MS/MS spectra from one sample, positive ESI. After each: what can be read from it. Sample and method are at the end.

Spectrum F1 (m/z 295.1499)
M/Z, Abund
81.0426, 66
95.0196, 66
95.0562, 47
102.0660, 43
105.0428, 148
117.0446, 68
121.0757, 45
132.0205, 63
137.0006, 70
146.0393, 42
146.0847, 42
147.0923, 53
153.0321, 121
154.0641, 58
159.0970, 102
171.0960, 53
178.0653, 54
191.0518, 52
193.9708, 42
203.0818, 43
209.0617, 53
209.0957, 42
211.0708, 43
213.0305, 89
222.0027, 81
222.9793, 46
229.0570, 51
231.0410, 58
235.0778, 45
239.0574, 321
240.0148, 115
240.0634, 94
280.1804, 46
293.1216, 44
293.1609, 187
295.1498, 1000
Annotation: By mass alone: 102.0660 C3H8N3O+. Formula: undetermined. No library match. It comes off at 165 s.

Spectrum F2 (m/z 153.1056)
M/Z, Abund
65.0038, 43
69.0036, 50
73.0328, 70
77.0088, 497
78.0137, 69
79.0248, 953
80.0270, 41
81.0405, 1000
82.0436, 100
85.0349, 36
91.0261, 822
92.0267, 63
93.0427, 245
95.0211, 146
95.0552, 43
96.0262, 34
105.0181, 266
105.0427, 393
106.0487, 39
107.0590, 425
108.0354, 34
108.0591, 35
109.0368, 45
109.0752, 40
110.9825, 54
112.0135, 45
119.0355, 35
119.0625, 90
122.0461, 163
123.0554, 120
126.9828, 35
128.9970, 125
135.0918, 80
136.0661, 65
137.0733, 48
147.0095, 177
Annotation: Formula: undetermined. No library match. It comes off at 141 s.

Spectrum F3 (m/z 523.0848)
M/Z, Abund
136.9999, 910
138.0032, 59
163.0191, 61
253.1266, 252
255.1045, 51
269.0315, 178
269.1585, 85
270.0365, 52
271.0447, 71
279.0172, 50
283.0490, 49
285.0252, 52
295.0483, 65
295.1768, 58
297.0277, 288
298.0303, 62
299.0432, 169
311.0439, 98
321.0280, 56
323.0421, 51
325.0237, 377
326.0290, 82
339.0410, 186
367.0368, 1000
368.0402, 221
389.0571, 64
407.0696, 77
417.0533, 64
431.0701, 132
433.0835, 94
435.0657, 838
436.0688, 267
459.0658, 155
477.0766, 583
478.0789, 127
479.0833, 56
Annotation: Losses from the precursor: CH2O2 to 477.0766, CH2O2 + H2O to 459.0658. Ranked ion formulas (unconfirmed): C18H21N4NaO11P+ 0.47. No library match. It comes off at 176 s.

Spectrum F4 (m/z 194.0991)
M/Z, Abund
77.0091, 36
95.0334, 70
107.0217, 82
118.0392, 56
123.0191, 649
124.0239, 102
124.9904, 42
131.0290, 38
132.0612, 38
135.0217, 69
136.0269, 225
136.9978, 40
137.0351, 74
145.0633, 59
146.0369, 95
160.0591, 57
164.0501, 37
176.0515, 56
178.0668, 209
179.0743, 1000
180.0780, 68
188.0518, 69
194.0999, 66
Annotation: Formula: undetermined. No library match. It comes off at 65 s.

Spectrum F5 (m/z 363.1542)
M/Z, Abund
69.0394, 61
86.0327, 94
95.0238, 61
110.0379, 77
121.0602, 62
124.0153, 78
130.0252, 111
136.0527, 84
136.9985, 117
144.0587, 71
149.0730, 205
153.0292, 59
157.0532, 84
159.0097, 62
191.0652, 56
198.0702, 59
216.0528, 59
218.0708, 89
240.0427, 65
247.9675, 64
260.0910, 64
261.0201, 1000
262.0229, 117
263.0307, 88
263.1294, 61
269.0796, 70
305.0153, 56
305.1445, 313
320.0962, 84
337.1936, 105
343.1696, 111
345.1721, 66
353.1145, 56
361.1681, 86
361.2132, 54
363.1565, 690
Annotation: By mass alone: 153.0292 C6H5N2O3+, 95.0238 C4H3N2O+. Formula: undetermined. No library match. It comes off at 151 s.

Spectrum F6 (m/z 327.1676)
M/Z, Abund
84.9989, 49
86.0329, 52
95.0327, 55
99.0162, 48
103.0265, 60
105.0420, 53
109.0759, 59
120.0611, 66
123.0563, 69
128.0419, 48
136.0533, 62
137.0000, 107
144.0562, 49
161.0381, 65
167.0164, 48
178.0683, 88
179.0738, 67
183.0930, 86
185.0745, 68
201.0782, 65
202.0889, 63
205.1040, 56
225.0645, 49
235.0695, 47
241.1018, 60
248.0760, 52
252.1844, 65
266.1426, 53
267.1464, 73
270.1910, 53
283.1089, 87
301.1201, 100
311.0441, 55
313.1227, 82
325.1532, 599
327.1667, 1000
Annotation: Losses from the precursor: C2H4O2 to 267.1464. By mass alone: 109.0759 C6H9N2+. Formula: undetermined. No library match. It comes off at 179 s.

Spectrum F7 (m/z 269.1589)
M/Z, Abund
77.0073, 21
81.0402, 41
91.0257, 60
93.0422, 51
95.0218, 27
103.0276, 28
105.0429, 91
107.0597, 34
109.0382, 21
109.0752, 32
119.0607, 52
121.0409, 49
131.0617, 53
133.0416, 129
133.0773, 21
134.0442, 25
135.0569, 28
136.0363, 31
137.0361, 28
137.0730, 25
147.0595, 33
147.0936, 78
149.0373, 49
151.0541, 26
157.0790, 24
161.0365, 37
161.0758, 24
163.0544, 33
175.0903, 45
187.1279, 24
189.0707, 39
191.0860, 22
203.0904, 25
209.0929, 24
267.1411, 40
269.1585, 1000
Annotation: By mass alone: 109.0752 C6H9N2+, 107.0597 C6H7N2+. Formula: undetermined. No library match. It comes off at 175 s.

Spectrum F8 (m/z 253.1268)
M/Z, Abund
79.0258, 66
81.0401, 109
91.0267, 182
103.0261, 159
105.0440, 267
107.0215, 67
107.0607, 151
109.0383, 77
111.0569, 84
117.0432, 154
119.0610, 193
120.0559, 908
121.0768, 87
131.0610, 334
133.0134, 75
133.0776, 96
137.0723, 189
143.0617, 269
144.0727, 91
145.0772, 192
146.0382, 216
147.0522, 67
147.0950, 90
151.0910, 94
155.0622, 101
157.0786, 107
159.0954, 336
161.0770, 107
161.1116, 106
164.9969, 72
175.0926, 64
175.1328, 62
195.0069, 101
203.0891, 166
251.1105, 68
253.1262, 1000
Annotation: Formula: undetermined. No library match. It comes off at 172 s.

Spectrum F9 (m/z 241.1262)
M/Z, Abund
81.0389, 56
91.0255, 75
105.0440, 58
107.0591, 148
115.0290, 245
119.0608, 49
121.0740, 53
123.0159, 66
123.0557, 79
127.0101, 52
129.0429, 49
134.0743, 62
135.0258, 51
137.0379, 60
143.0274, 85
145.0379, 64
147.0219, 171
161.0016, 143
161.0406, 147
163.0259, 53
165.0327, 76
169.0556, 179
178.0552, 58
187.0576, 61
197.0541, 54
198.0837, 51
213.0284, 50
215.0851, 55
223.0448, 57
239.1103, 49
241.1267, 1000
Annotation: Formula: undetermined. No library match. It comes off at 153 s.

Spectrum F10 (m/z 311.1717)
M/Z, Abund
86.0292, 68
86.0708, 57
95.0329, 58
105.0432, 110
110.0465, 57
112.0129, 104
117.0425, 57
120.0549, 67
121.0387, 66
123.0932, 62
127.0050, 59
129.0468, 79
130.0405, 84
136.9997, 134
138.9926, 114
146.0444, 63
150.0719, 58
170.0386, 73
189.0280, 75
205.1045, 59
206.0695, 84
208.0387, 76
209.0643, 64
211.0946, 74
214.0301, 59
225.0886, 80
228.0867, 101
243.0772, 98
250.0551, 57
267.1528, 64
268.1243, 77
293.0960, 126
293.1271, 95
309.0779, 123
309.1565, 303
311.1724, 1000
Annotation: By mass alone: 120.0549 C6H6N3+, 86.0708 C3H8N3+. Formula: undetermined. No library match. It comes off at 164 s.

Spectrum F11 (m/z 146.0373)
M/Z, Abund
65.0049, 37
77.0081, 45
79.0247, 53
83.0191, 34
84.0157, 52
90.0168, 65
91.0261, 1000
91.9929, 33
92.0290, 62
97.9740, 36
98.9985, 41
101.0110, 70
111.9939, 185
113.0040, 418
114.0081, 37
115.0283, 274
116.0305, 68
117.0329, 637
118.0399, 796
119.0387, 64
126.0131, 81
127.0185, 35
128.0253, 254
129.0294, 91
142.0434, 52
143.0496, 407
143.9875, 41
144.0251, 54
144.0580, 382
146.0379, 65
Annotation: Losses from the precursor: H2O to 128.0253. Formula: undetermined. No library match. It comes off at 58 s.

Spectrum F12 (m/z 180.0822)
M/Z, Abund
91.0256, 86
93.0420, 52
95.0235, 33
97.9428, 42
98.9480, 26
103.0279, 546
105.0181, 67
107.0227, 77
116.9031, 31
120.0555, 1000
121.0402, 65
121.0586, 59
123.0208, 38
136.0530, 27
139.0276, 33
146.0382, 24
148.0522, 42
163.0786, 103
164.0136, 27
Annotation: Formula: undetermined. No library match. It comes off at 92 s.

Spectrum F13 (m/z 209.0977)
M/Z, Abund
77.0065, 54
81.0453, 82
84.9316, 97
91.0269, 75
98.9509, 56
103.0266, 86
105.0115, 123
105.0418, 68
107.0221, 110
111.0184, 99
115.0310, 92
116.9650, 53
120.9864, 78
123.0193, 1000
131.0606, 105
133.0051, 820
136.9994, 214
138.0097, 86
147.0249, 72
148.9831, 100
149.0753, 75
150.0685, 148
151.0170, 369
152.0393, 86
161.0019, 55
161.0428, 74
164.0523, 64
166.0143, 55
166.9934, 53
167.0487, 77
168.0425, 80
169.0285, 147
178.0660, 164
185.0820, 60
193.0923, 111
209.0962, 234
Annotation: Formula: undetermined. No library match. It comes off at 151 s.

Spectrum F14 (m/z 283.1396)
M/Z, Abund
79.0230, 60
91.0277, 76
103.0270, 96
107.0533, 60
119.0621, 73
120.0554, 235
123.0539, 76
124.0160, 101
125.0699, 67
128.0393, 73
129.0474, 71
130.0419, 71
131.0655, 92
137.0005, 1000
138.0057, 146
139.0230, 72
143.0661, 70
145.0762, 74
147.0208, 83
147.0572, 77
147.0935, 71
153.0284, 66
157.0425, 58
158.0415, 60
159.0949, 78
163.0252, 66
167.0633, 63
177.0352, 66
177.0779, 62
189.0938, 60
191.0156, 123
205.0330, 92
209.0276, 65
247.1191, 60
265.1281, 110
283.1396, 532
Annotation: Losses from the precursor: H2O to 265.1281. By mass alone: 145.0762 C9H9N2+, 120.0554 C6H6N3+. Formula: undetermined. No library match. It comes off at 161 s.

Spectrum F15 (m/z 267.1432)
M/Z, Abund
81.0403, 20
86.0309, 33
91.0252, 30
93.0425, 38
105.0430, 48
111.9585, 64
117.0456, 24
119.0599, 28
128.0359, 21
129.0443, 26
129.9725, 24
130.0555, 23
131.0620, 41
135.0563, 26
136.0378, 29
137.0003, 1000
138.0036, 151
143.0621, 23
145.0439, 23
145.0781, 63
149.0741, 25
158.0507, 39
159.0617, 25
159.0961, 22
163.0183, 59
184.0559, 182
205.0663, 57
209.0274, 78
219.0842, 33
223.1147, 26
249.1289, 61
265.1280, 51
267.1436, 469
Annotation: Ranked ion formulas (unconfirmed): C10H20N4NaO3+ 0.09. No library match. It comes off at 180 s.

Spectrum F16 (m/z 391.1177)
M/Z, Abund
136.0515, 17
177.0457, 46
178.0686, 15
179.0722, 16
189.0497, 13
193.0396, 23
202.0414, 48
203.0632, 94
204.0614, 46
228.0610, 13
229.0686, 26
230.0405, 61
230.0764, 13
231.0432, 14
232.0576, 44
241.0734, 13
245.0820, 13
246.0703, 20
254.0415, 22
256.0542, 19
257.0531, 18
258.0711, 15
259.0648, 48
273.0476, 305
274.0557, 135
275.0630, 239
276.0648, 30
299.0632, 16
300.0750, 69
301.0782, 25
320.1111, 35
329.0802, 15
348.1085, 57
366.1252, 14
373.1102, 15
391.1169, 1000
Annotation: Ranked ion formulas (unconfirmed): C15H23N2O8S+ 0.28. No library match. It comes off at 167 s.

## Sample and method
Organism or sample type: Fomitopsis maunceae
Mass spectrometer: impact HD
Setting: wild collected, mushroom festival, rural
Material: mushroom fruiting body tissue
Extract: methanol
Data set: Mount Pisgah Mushrooms 2019 Samples
Keywords: Mushrooms, Mount Pisgah
